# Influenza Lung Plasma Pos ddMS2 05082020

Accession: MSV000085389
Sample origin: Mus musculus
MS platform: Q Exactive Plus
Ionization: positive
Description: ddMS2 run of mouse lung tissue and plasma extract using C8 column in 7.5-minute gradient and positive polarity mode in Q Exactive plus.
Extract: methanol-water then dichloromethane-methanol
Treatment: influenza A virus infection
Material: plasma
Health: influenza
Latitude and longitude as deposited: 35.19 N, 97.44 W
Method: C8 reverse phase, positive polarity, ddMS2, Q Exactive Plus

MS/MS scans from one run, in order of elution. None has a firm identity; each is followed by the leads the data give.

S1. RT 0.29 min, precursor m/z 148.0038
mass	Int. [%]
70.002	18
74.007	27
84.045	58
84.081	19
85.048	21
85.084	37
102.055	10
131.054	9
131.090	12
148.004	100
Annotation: The ion is C2H7NNaO3S+. Another ion of the same compound would help confirm this.

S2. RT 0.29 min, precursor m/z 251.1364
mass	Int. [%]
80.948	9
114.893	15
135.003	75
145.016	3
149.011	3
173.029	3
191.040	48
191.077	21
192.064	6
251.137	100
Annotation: The ion is C11H20N2NaO3+. Another ion of the same compound would help confirm this. Much of the strong signal is not assigned to this ion.

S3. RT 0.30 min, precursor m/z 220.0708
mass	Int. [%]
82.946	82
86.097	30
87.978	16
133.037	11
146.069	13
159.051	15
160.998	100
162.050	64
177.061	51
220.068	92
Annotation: Precursor loses C3H9N to 160.998.

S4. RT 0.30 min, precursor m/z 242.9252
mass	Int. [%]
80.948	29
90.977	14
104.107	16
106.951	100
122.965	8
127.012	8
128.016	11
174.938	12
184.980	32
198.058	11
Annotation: Reads as inorganic or metal-containing ion. A better scan would help confirm this.

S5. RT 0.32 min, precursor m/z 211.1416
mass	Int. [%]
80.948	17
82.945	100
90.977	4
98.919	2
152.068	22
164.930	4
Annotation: The ion is C9H20N2NaO2+. Another ion of the same compound would help confirm this. Much of the strong signal is not assigned to this ion.

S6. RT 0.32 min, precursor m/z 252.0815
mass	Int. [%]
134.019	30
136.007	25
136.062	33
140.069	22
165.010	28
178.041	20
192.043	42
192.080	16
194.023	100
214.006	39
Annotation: Not annotated.

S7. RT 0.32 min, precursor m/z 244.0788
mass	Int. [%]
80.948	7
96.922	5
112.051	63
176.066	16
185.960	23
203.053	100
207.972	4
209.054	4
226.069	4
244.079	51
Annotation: Likely formula C8H15NO6 ([M+Na]+, ion C8H15NNaO6+). A better scan would help confirm this.
Peak assignments: 244.079 C8H15NNaO6+ (precursor) | 226.069 C8H13NNaO5+ loss of H2O | 203.053 C6H12NaO6+ loss of C2H3N

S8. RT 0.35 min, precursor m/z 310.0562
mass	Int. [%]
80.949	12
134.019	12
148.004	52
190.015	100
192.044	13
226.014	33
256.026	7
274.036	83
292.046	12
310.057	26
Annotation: Likely formula C8H17NO8S ([M+Na]+, ion C8H17NNaO8S+).
Structure candidates for C8H17NO8S [M+Na]+, most likely first: O=CC(NCCS(=O)(=O)O)C(O)C(O)C(O)CO (in silico), p=0.18 | other, p=0.82
Peak assignments: 310.057 C8H17NNaO8S+ (precursor) | 292.046 C8H15NNaO7S+ loss of H2O | 190.015 C4H9NNaO4S+ | 148.004 C2H7NNaO3S+ | 134.019 C8H6S+•
